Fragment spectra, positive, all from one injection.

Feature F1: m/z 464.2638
70.0656  1000 C4H8N+ / 72.0813  279 C4H10N+ / 84.0810  213 C5H10N+ / 86.0966  436 C5H12N+ / 88.0872  248 C3H10N3+ / 129.1023  262 C6H13N2O+ / 136.0760  183 C8H10NO+ / 188.0712  298 C11H10NO2+ / 317.1922  192 C12H25N6O4+ / 464.2621  966 precursor
Likely formula C21H33N7O5 ([M+H]+, ion C21H34N7O5+). Likely class: Polypeptides. Estimated probability 0.85. Retention time: 0.8 min.

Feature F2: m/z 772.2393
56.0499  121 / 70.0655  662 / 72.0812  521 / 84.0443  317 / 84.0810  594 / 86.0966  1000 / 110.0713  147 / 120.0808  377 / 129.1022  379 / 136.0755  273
Low-mass fragments fit 129.1022 C6H13N2O+, 120.0808 C8H10N+, 110.0713 C5H8N3+, 86.0966 C5H12N+, 84.0810 C5H10N+, 84.0443 C4H6NO+, 72.0812 C4H10N+, 70.0655 C4H8N+, 56.0499 C3H6N+. Commonly read as 120.0808 (phenylalanine immonium), 86.0966 (leucine or isoleucine immonium), 84.0810 (lysine or pipecolate immonium), though other structures fit. No confident formula. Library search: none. Retention time: 5.5 min.

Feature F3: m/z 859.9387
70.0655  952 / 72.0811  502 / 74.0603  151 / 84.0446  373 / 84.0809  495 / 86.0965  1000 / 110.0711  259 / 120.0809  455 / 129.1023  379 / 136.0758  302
Low-mass fragments fit 136.0758 C8H10NO+, 129.1023 C6H13N2O+, 120.0809 C8H10N+, 110.0711 C5H8N3+, 86.0965 C5H12N+, 84.0809 C5H10N+, 84.0446 C4H6NO+, 74.0603 C3H8NO+, 72.0811 C4H10N+, 70.0655 C4H8N+. Commonly read as 136.0758 (tyrosine immonium), 120.0809 (phenylalanine immonium), 110.0711 (histidine immonium), though other structures fit. No confident formula. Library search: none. Retention time: 4.2 min.

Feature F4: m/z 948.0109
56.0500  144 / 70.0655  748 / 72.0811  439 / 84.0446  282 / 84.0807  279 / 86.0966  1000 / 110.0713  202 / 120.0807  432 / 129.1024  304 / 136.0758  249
Low-mass fragments fit 136.0758 C8H10NO+, 129.1024 C6H13N2O+, 120.0807 C8H10N+, 110.0713 C5H8N3+, 86.0966 C5H12N+, 84.0807 C5H10N+, 84.0446 C4H6NO+, 72.0811 C4H10N+, 70.0655 C4H8N+, 56.0500 C3H6N+. Commonly read as 136.0758 (tyrosine immonium), 120.0807 (phenylalanine immonium), 110.0713 (histidine immonium), though other structures fit. No confident formula. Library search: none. Retention time: 5.7 min.

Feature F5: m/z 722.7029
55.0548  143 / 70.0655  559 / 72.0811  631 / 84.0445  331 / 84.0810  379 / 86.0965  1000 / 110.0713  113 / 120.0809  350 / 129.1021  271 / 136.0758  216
Low-mass fragments fit 136.0758 C8H10NO+, 120.0809 C8H10N+, 86.0965 C5H12N+, 84.0810 C5H10N+, 84.0445 C4H6NO+, 72.0811 C4H10N+, 70.0655 C4H8N+, 55.0548 C4H7+. Commonly read as 136.0758 (tyrosine immonium), 120.0809 (phenylalanine immonium), 86.0965 (leucine or isoleucine immonium), though other structures fit. Tentative formulas, best first: C46H92NO4+ (score 0.77, explains 79%). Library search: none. Retention time: 4.7 min.

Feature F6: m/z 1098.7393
56.0500  112 C3H6N+ / 70.0655  1000 C4H8N+ / 72.0811  331 C4H10N+ / 84.0446  273 C4H6NO+ / 84.0810  409 C5H10N+ / 86.0966  935 C5H12N+ / 110.0713  262 C5H8N3+ / 120.0809  727 C8H10N+ / 129.1024  326 C6H13N2O+ / 136.0758  195 C8H10NO+
Tentative composition C55H96N13O10+. Estimated probability 0.68. Retention time: 4.5 min.

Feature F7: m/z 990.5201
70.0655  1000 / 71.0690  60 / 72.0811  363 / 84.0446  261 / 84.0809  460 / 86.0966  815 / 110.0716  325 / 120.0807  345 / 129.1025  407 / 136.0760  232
Low-mass fragments fit 136.0760 C8H10NO+, 129.1025 C6H13N2O+, 120.0807 C8H10N+, 110.0716 C5H8N3+, 86.0966 C5H12N+, 84.0809 C5H10N+, 84.0446 C4H6NO+, 72.0811 C4H10N+, 70.0655 C4H8N+. Commonly read as 136.0760 (tyrosine immonium), 120.0807 (phenylalanine immonium), 110.0716 (histidine immonium), though other structures fit. No confident formula. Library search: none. Retention time: 4.0 min.

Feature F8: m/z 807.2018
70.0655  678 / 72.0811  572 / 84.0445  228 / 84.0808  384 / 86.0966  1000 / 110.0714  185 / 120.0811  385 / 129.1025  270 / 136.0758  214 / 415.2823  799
Low-mass fragments fit 136.0758 C8H10NO+, 129.1025 C6H13N2O+, 120.0811 C8H10N+, 110.0714 C5H8N3+, 86.0966 C5H12N+, 84.0808 C5H10N+, 84.0445 C4H6NO+, 72.0811 C4H10N+, 70.0655 C4H8N+. Commonly read as 136.0758 (tyrosine immonium), 120.0811 (phenylalanine immonium), 110.0714 (histidine immonium), though other structures fit. No confident formula. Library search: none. Retention time: 5.3 min.

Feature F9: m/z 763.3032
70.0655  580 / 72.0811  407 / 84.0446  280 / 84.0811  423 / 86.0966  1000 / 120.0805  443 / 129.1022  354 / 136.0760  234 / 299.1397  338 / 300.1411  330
Low-mass fragments fit 136.0760 C8H10NO+, 129.1022 C6H13N2O+, 120.0805 C8H10N+, 86.0966 C5H12N+, 84.0811 C5H10N+, 84.0446 C4H6NO+, 72.0811 C4H10N+, 70.0655 C4H8N+. Commonly read as 136.0760 (tyrosine immonium), 120.0805 (phenylalanine immonium), 84.0811 (lysine or pipecolate immonium), though other structures fit. No confident formula. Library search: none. Retention time: 5.3 min.

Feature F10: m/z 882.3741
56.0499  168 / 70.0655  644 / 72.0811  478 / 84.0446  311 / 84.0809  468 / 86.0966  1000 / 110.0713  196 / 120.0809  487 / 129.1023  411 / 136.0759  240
Low-mass fragments fit 136.0759 C8H10NO+, 129.1023 C6H13N2O+, 120.0809 C8H10N+, 110.0713 C5H8N3+, 86.0966 C5H12N+, 84.0809 C5H10N+, 84.0446 C4H6NO+, 72.0811 C4H10N+, 70.0655 C4H8N+, 56.0499 C3H6N+. Commonly read as 136.0759 (tyrosine immonium), 120.0809 (phenylalanine immonium), 110.0713 (histidine immonium), though other structures fit. No confident formula. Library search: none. Retention time: 5.1 min.

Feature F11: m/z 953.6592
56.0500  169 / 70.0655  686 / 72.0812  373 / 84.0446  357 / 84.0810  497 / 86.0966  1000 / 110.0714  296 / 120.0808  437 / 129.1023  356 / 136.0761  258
Low-mass fragments fit 136.0761 C8H10NO+, 129.1023 C6H13N2O+, 120.0808 C8H10N+, 110.0714 C5H8N3+, 86.0966 C5H12N+, 84.0810 C5H10N+, 84.0446 C4H6NO+, 72.0812 C4H10N+, 70.0655 C4H8N+, 56.0500 C3H6N+. Commonly read as 136.0761 (tyrosine immonium), 120.0808 (phenylalanine immonium), 110.0714 (histidine immonium), though other structures fit. No confident formula. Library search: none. Retention time: 4.5 min.

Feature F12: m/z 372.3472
55.0548  105 C4H7+ / 57.0704  140 C4H9+ / 69.0704  298 C5H9+ / 81.0699  123 C6H9+ / 83.0858  254 C6H11+ / 90.9767  1000 / 95.0859  281 C7H11+ / 97.1012  468 C7H13+ / 109.1012  154 C8H13+ / 111.1169  287 C8H15+
Likely formula C22H42O3 ([M+NH4]+, ion C22H46NO3+). Estimated probability 0.96. Retention time: 6.6 min.

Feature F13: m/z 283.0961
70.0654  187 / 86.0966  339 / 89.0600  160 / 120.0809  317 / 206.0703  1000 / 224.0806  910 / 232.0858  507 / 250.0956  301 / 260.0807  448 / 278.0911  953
Low-mass fragments fit 120.0809 C8H10N+, 89.0600 C4H9O2+, 86.0966 C5H12N+, 70.0654 C4H8N+. Commonly read as 120.0809 (phenylalanine immonium), 89.0600 (polyethylene glycol unit), 86.0966 (leucine or isoleucine immonium), though other structures fit. No confident formula. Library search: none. Retention time: 2.6 min.

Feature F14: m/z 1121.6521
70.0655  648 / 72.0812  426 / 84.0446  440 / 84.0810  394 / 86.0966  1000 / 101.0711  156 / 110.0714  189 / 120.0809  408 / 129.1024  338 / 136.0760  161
Low-mass fragments fit 136.0760 C8H10NO+, 129.1024 C6H13N2O+, 120.0809 C8H10N+, 110.0714 C5H8N3+, 101.0711 C4H9N2O+, 86.0966 C5H12N+, 84.0810 C5H10N+, 84.0446 C4H6NO+, 72.0812 C4H10N+, 70.0655 C4H8N+. Commonly read as 136.0760 (tyrosine immonium), 120.0809 (phenylalanine immonium), 110.0714 (histidine immonium), though other structures fit. No confident formula. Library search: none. Retention time: 4.8 min.

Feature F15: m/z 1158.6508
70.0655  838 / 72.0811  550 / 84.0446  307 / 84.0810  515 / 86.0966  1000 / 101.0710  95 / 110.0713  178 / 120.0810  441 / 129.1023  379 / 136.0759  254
Low-mass fragments fit 136.0759 C8H10NO+, 129.1023 C6H13N2O+, 120.0810 C8H10N+, 110.0713 C5H8N3+, 101.0710 C4H9N2O+, 86.0966 C5H12N+, 84.0810 C5H10N+, 84.0446 C4H6NO+, 72.0811 C4H10N+, 70.0655 C4H8N+. Commonly read as 136.0759 (tyrosine immonium), 120.0810 (phenylalanine immonium), 110.0713 (histidine immonium), though other structures fit. No confident formula. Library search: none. Retention time: 4.7 min.

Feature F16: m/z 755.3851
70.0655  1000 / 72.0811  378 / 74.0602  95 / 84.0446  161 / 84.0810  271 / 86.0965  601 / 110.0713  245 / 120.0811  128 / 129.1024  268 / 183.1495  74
Low-mass fragments fit 129.1024 C6H13N2O+, 120.0811 C8H10N+, 110.0713 C5H8N3+, 86.0965 C5H12N+, 84.0810 C5H10N+, 84.0446 C4H6NO+, 74.0602 C3H8NO+, 72.0811 C4H10N+, 70.0655 C4H8N+. Commonly read as 110.0713 (histidine immonium), 86.0965 (leucine or isoleucine immonium), 84.0810 (lysine or pipecolate immonium), though other structures fit. No confident formula. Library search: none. Retention time: 3.4 min.

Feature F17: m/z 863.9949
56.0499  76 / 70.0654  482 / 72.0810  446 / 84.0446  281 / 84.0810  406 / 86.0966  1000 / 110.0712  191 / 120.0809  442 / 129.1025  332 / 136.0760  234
Low-mass fragments fit 136.0760 C8H10NO+, 129.1025 C6H13N2O+, 120.0809 C8H10N+, 110.0712 C5H8N3+, 86.0966 C5H12N+, 84.0810 C5H10N+, 84.0446 C4H6NO+, 72.0810 C4H10N+, 70.0654 C4H8N+, 56.0499 C3H6N+. Commonly read as 136.0760 (tyrosine immonium), 120.0809 (phenylalanine immonium), 110.0712 (histidine immonium), though other structures fit. No confident formula. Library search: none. Retention time: 5.5 min.

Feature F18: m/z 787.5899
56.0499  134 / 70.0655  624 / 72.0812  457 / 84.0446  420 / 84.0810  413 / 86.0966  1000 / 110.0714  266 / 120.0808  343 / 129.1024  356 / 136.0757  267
Low-mass fragments fit 136.0757 C8H10NO+, 129.1024 C6H13N2O+, 120.0808 C8H10N+, 110.0714 C5H8N3+, 86.0966 C5H12N+, 84.0810 C5H10N+, 84.0446 C4H6NO+, 72.0812 C4H10N+, 70.0655 C4H8N+, 56.0499 C3H6N+. Commonly read as 136.0757 (tyrosine immonium), 120.0808 (phenylalanine immonium), 110.0714 (histidine immonium), though other structures fit. No confident formula. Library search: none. Retention time: 4.4 min.

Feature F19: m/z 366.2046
60.0812  150 C3H10N+ / 70.0655  531 C4H8N+ / 72.0812  379 C4H10N+ / 84.0446  237 C4H6NO+ / 84.0809  374 C5H10N+ / 86.0966  1000 C5H12N+ / 110.0713  156 C5H8N3+ / 129.1024  238 C6H13N2O+ / 339.0840  244 / 366.2040  150 precursor
[M+H]+ of C18H27N3O5; a weak lead is Leu-Ala-Tyr, CC(C)CC(N)C(=O)NC(C)C(=O)NC(Cc1ccc(O)cc1)C(=O)O or something close to it. Estimated probability 0.51. Retention time: 1.0 min.

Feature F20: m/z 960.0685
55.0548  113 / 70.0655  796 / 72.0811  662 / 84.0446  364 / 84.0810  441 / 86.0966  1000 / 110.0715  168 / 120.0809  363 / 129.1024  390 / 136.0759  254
Low-mass fragments fit 136.0759 C8H10NO+, 129.1024 C6H13N2O+, 120.0809 C8H10N+, 110.0715 C5H8N3+, 86.0966 C5H12N+, 84.0810 C5H10N+, 84.0446 C4H6NO+, 72.0811 C4H10N+, 70.0655 C4H8N+, 55.0548 C4H7+. Commonly read as 136.0759 (tyrosine immonium), 120.0809 (phenylalanine immonium), 110.0715 (histidine immonium), though other structures fit. No confident formula. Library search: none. Retention time: 4.6 min.

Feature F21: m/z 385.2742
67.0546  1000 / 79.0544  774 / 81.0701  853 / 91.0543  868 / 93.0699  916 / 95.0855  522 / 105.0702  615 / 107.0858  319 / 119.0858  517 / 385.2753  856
Low-mass fragments fit 119.0858 C9H11+, 107.0858 C8H11+, 105.0702 C8H9+, 95.0855 C7H11+, 93.0699 C7H9+, 91.0543 C7H7+, 81.0701 C6H9+, 79.0544 C6H7+, 67.0546 C5H7+. Commonly read as 91.0543 (benzyl or tropylium), though other structures fit. No confident formula. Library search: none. Retention time: 5.9 min.

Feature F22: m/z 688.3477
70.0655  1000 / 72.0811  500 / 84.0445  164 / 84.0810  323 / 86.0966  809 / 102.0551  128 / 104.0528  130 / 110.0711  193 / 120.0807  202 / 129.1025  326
Low-mass fragments fit 129.1025 C6H13N2O+, 120.0807 C8H10N+, 110.0711 C5H8N3+, 102.0551 C4H8NO2+, 86.0966 C5H12N+, 84.0810 C5H10N+, 84.0445 C4H6NO+, 72.0811 C4H10N+, 70.0655 C4H8N+. Commonly read as 120.0807 (phenylalanine immonium), 110.0711 (histidine immonium), 86.0966 (leucine or isoleucine immonium), though other structures fit. No confident formula. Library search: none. Retention time: 3.4 min.

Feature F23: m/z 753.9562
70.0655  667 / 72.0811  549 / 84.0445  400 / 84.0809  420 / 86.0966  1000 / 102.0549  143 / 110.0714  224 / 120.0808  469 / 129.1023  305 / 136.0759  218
Low-mass fragments fit 136.0759 C8H10NO+, 129.1023 C6H13N2O+, 120.0808 C8H10N+, 110.0714 C5H8N3+, 102.0549 C4H8NO2+, 86.0966 C5H12N+, 84.0809 C5H10N+, 84.0445 C4H6NO+, 72.0811 C4H10N+, 70.0655 C4H8N+. Commonly read as 136.0759 (tyrosine immonium), 120.0808 (phenylalanine immonium), 110.0714 (histidine immonium), though other structures fit. No confident formula. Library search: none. Retention time: 4.9 min.

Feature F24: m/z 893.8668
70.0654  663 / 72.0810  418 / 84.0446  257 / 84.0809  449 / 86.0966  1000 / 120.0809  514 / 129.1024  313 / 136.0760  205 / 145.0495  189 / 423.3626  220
Low-mass fragments fit 136.0760 C8H10NO+, 129.1024 C6H13N2O+, 120.0809 C8H10N+, 86.0966 C5H12N+, 84.0809 C5H10N+, 84.0446 C4H6NO+, 72.0810 C4H10N+, 70.0654 C4H8N+. Commonly read as 136.0760 (tyrosine immonium), 120.0809 (phenylalanine immonium), 86.0966 (leucine or isoleucine immonium), though other structures fit. No confident formula. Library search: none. Retention time: 5.4 min.

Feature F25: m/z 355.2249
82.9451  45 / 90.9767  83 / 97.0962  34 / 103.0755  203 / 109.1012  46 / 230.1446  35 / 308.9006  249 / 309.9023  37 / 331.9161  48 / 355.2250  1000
Low-mass fragments fit 109.1012 C8H13+, 103.0755 C5H11O2+. No confident formula. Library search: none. Retention time: 7.0 min.

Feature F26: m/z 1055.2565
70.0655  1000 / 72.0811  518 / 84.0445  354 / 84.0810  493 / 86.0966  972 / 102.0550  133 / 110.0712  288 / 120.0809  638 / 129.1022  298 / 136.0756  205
Low-mass fragments fit 136.0756 C8H10NO+, 129.1022 C6H13N2O+, 120.0809 C8H10N+, 110.0712 C5H8N3+, 102.0550 C4H8NO2+, 86.0966 C5H12N+, 84.0810 C5H10N+, 84.0445 C4H6NO+, 72.0811 C4H10N+, 70.0655 C4H8N+. Commonly read as 136.0756 (tyrosine immonium), 120.0809 (phenylalanine immonium), 110.0712 (histidine immonium), though other structures fit. No confident formula. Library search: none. Retention time: 4.5 min.

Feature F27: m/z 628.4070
81.0702  55 C6H9+ / 95.0860  57 C7H11+ / 161.1327  39 / 229.1926  39 / 243.2101  58 C18H27+ / 288.9215  44 / 325.1754  152 / 326.7740  39 / 399.3255  1000 C27H43O2+ / 400.3296  156
Likely formula C33H54O10 ([M+NH4]+, ion C33H58NO10+). A better scan would help confirm this. Estimated probability 0.85. Retention time: 5.8 min.

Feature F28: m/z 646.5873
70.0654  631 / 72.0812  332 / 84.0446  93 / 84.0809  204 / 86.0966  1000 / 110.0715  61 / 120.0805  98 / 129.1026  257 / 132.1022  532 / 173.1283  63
Low-mass fragments fit 132.1022 C6H14NO2+, 129.1026 C6H13N2O+, 120.0805 C8H10N+, 110.0715 C5H8N3+, 86.0966 C5H12N+, 84.0809 C5H10N+, 84.0446 C4H6NO+, 72.0812 C4H10N+, 70.0654 C4H8N+. Commonly read as 86.0966 (leucine or isoleucine immonium), 84.0809 (lysine or pipecolate immonium), 70.0654 (proline immonium), though other structures fit. Tentative formulas, best first: C40H76N3O3+ (score 0.15, explains 93%). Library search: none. Retention time: 3.7 min.

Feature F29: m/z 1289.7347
70.0655  111 C4H8N+ / 86.0966  112 C5H12N+ / 126.0221  1000 / 159.1172  77 C12H15+ / 319.2419  78 C24H31+ / 337.2533  181 C24H33O+ / 355.2640  79 / 462.2662  192 / 480.2785  461 / 481.2835  89
Likely formula C32H51N5O8 ([2M+Na]+, ion C64H102N10NaO16+). This ion alone may not settle the call. Estimated probability 0.77. Retention time: 3.8 min.

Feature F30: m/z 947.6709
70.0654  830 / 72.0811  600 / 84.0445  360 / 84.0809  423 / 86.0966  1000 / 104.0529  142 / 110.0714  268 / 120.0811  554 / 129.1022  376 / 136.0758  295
Low-mass fragments fit 136.0758 C8H10NO+, 129.1022 C6H13N2O+, 120.0811 C8H10N+, 110.0714 C5H8N3+, 86.0966 C5H12N+, 84.0809 C5H10N+, 84.0445 C4H6NO+, 72.0811 C4H10N+, 70.0654 C4H8N+. Commonly read as 136.0758 (tyrosine immonium), 120.0811 (phenylalanine immonium), 110.0714 (histidine immonium), though other structures fit. No confident formula. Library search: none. Retention time: 5.7 min.

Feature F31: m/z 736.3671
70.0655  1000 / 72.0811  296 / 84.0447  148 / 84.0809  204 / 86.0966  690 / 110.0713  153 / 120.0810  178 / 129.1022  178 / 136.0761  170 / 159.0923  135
Low-mass fragments fit 159.0923 C10H11N2+, 136.0761 C8H10NO+, 129.1022 C6H13N2O+, 120.0810 C8H10N+, 110.0713 C5H8N3+, 86.0966 C5H12N+, 84.0809 C5H10N+, 84.0447 C4H6NO+, 72.0811 C4H10N+, 70.0655 C4H8N+. Commonly read as 136.0761 (tyrosine immonium), 120.0810 (phenylalanine immonium), 110.0713 (histidine immonium), though other structures fit. No confident formula. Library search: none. Retention time: 3.3 min.

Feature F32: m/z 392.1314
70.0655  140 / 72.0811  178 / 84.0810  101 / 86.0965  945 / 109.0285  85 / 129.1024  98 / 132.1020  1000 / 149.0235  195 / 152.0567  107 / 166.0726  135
Low-mass fragments fit 166.0726 C6H8N5O+, 132.1020 C6H14NO2+, 129.1024 C6H13N2O+, 109.0285 C6H5O2+, 86.0965 C5H12N+, 84.0810 C5H10N+, 72.0811 C4H10N+, 70.0655 C4H8N+. Commonly read as 86.0965 (leucine or isoleucine immonium), though other structures fit. Tentative formulas, best first: C15H26N3O5S2+ (score 0.08, explains 93%). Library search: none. Retention time: 0.4 min.

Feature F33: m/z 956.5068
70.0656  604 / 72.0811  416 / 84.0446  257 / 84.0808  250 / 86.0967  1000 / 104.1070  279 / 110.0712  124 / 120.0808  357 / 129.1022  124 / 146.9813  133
Low-mass fragments fit 129.1022 C6H13N2O+, 120.0808 C8H10N+, 110.0712 C5H8N3+, 104.1070 C5H14NO+, 86.0967 C5H12N+, 84.0808 C5H10N+, 84.0446 C4H6NO+, 72.0811 C4H10N+, 70.0656 C4H8N+. Commonly read as 120.0808 (phenylalanine immonium), 104.1070 (choline), 86.0967 (leucine or isoleucine immonium), though other structures fit. No confident formula. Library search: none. Retention time: 6.0 min.

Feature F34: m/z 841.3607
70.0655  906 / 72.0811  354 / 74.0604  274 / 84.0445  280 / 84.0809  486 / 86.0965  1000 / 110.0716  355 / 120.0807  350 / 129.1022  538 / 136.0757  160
Low-mass fragments fit 136.0757 C8H10NO+, 129.1022 C6H13N2O+, 120.0807 C8H10N+, 110.0716 C5H8N3+, 86.0965 C5H12N+, 84.0809 C5H10N+, 84.0445 C4H6NO+, 74.0604 C3H8NO+, 72.0811 C4H10N+, 70.0655 C4H8N+. Commonly read as 136.0757 (tyrosine immonium), 120.0807 (phenylalanine immonium), 110.0716 (histidine immonium), though other structures fit. No confident formula. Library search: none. Retention time: 3.7 min.

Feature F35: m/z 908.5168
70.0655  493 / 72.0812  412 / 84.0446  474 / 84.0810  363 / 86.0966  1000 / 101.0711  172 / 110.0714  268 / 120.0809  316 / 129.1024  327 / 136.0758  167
Low-mass fragments fit 136.0758 C8H10NO+, 129.1024 C6H13N2O+, 120.0809 C8H10N+, 110.0714 C5H8N3+, 101.0711 C4H9N2O+, 86.0966 C5H12N+, 84.0810 C5H10N+, 84.0446 C4H6NO+, 72.0812 C4H10N+, 70.0655 C4H8N+. Commonly read as 136.0758 (tyrosine immonium), 120.0809 (phenylalanine immonium), 110.0714 (histidine immonium), though other structures fit. No confident formula. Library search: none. Retention time: 4.8 min.

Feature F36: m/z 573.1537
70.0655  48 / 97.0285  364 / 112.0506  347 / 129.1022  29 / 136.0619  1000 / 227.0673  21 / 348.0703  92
Low-mass fragments fit 136.0619 C5H6N5+, 112.0506 C4H6N3O+, 97.0285 C5H5O2+. Commonly read as 136.0619 (protonated adenine), though other structures fit. No confident formula. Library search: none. Retention time: 0.4 min.
